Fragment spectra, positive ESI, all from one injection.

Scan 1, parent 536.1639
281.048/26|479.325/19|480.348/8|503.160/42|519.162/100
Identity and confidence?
Likely siloxane background ion. A better scan would help confirm this. It comes off at 2518 s.

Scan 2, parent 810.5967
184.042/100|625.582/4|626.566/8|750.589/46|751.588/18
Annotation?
Tentative composition C46H85NO8P+. It comes off at 2611 s.

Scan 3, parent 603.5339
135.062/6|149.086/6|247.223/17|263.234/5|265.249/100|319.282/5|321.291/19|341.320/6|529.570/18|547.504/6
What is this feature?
Tentative composition C39H71O4+. Much of the strong signal is not assigned to this ion. It comes off at 2756 s.

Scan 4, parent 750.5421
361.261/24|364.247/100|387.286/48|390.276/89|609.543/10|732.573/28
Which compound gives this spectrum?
Tentative composition C43H77NO7P+. Class: Glycerophospholipids. It comes off at 2650 s.

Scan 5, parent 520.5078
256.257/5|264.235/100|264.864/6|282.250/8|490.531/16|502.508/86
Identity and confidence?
The ion is C34H66NO2+. A better scan would help confirm this. Much of the strong signal is not assigned to this ion. It comes off at 2632 s.

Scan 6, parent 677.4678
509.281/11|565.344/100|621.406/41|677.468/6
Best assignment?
Neutral losses: C4H8 to 621.406. Tentative composition C43H66O4P+. It comes off at 2758 s.

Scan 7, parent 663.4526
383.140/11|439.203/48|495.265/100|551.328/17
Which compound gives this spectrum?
Likely Tris(2,4-di-tert-butylphenyl)phosphate, CC(C)(C)c1ccc(OP(=O)(Oc2ccc(C(C)(C)C)cc2C(C)(C)C)Oc2ccc(C(C)(C)C)cc2C(C)(C)C)c(C(C)(C)C)c1 or a close isomer (C42H63O4P, [M+H]+). Class: Organic phosphoric acids and derivatives. It comes off at 2809 s.
Possible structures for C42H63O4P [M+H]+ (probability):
  43% Tris(2,4-di-tert-butylphenyl)phosphate, CC(C)(C)c1ccc(OP(=O)(Oc2ccc(C(C)(C)C)cc2C(C)(C)C)Oc2ccc(C(C)(C)C)cc2C(C)(C)C)c(C(C)(C)C)c1
  3% tris(3,5-ditert-butylphenyl) phosphate, CC(C)(C)c1cc(OP(=O)(Oc2cc(C(C)(C)C)cc(C(C)(C)C)c2)Oc2cc(C(C)(C)C)cc(C(C)(C)C)c2)cc(C(C)(C)C)c1
  54% none of these

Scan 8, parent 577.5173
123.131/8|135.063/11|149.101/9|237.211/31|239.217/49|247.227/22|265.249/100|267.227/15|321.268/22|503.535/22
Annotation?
The ion is C37H69O4+. A better scan would help confirm this. Much of the strong signal is not assigned to this ion. It comes off at 2729 s.

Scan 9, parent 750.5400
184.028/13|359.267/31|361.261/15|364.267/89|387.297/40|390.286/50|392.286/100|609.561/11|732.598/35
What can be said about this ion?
Tentative composition C43H77NO7P+. It comes off at 2777 s.

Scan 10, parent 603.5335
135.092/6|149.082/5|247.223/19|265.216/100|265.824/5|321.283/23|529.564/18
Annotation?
Tentative composition C39H71O4+. A better scan would help confirm this. It comes off at 2691 s.

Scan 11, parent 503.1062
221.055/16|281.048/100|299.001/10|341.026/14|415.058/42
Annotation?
Likely siloxane background ion. A better scan would help confirm this. It comes off at 2494 s.

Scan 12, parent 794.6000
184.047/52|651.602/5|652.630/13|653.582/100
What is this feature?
Neutral losses: C2H8NO4P to 653.582. Tentative composition C46H85NO7P+. A better scan would help confirm this. It comes off at 2671 s.

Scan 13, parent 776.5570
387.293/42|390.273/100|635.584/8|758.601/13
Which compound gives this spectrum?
The ion is C45H79NO7P+. A better scan would help confirm this. It comes off at 2591 s.

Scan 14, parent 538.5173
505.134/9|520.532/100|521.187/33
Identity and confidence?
The ion is C34H68NO3+. A better scan would help confirm this. Much of the strong signal is not assigned to this ion. It comes off at 2637 s.

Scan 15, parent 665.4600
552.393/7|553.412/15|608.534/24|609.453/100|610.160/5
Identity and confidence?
Tentative composition C42H64O4P+. What was isolated is the M+2 isotope of that ion. It comes off at 2818 s.

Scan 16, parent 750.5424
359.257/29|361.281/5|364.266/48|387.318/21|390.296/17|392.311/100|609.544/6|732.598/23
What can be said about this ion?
Tentative composition C43H77NO7P+. A better scan would help confirm this. It comes off at 2712 s.

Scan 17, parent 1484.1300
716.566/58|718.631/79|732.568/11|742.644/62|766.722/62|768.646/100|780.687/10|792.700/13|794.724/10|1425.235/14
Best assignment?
Tentative composition C84H161N2O14P2+. This ion alone may not settle the call. Much of the strong signal is not assigned to this ion. It comes off at 2526 s.

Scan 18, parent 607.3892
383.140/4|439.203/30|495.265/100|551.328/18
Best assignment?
Neutral losses: C4H8 to 551.328. Likely formula C38H55O4P ([M+H]+, ion C38H56O4P+). Class: Organic phosphoric acids and derivatives. It comes off at 2818 s.
Possible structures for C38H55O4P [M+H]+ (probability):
  16% CC(C)(C)c1ccc(OP(=O)(Oc2ccc(C(C)(C)C)cc2C(C)(C)C)Oc2ccc(C(C)(C)C)cc2C(C)(C)C)cc1 (in silico)
  4% (2-tert-butylphenyl) bis(2,4-ditert-butylphenyl) phosphate, CC(C)(C)c1ccc(OP(=O)(Oc2ccccc2C(C)(C)C)Oc2ccc(C(C)(C)C)cc2C(C)(C)C)c(C(C)(C)C)c1
  80% none of these

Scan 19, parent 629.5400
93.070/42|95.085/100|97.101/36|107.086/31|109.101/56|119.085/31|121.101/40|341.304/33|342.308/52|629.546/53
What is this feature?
Fragments with one fitting formula: 121.101 C9H13+, 109.101 C8H13+, 97.101 C7H13+, 95.085 C7H11+, 93.070 C7H9+. No formula scored well. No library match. It comes off at 2752 s.

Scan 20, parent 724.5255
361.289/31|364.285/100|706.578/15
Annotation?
Tentative composition C41H75NO7P+. Class: Glycerophospholipids. A better scan would help confirm this. It comes off at 2702 s.

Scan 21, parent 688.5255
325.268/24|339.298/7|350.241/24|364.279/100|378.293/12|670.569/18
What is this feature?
The ion is C38H75NO7P+. A better scan would help confirm this. It comes off at 2732 s.

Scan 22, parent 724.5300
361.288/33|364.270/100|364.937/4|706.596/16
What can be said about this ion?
Tentative composition C41H75NO7P+. A better scan would help confirm this. It comes off at 2769 s.

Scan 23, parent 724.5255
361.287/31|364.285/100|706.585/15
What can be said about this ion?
The ion is C41H75NO7P+. Class: Glycerophospholipids. A better scan would help confirm this. It comes off at 2635 s.

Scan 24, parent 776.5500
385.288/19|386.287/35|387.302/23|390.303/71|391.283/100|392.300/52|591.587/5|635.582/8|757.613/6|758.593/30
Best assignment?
Tentative composition C45H77NO7P+. What was isolated is the M+2 isotope of that ion. It comes off at 2489 s.

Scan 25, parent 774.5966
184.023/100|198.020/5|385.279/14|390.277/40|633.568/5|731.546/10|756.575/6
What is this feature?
Tentative composition C43H85NO8P+. A better scan would help confirm this. It comes off at 2656 s.

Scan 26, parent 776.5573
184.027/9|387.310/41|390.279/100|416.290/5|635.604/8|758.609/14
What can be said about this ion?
Tentative composition C45H79NO7P+. It comes off at 2652 s.

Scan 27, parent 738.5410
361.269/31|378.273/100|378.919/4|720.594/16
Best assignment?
Tentative composition C42H77NO7P+. It comes off at 2677 s.

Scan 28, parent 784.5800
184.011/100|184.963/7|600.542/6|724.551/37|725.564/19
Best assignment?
Tentative composition C44H83NO8P+. A better scan would help confirm this. It comes off at 2703 s.

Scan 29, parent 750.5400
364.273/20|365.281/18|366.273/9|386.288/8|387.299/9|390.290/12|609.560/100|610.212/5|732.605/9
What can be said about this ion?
Likely formula C43H76NO7P ([M+H]+, ion C43H77NO7P+). Class: Glycerophospholipids. A better scan would help confirm this. It comes off at 2529 s.

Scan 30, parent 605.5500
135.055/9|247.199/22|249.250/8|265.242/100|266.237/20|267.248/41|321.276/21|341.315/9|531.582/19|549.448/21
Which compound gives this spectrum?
The ion is C39H73O4+. A better scan would help confirm this. Much of the strong signal is not assigned to this ion. It comes off at 2764 s.

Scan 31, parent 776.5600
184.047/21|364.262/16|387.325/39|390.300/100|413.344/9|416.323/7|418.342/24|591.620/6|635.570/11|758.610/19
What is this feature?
The ion is C45H79NO7P+. Class: Glycerophospholipids. A better scan would help confirm this. It comes off at 2714 s.

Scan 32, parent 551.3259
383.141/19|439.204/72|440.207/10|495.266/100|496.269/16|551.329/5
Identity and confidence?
Likely formula C34H47O4P ([M+H]+, ion C34H48O4P+). It comes off at 2826 s.
Possible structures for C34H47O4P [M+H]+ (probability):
  15% bis(2,4-ditert-butylphenyl) phenyl phosphate, CC(C)(C)c1ccc(OP(=O)(Oc2ccccc2)Oc2ccc(C(C)(C)C)cc2C(C)(C)C)c(C(C)(C)C)c1
  3% CC(C)(C)c1ccc(OP(=O)(Oc2ccc(C(C)(C)C)cc2)Oc2ccc(C(C)(C)C)cc2C(C)(C)C)cc1 (in silico)
  82% none of these

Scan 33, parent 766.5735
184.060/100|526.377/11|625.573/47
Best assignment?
Tentative composition C44H81NO7P+. A better scan would help confirm this. It comes off at 2459 s.

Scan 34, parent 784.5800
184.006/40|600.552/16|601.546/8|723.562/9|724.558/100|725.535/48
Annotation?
Neutral losses: C2H4O2 to 724.558. Tentative composition C44H83NO8P+. A better scan would help confirm this. It comes off at 2577 s.

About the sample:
Source: Homo sapiens
Instrument: LTQ Orbitrap Velos
Preparation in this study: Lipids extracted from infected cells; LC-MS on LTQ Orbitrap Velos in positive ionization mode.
This injection: strain: 2B4; method: lipidomics, positive ionization, LTQ Orbitrap Velos; treatment: icSARS-CoV delta ORF6 mutant infection; dose: MOI 5; time: 12 h post-infection; material: cells
Project: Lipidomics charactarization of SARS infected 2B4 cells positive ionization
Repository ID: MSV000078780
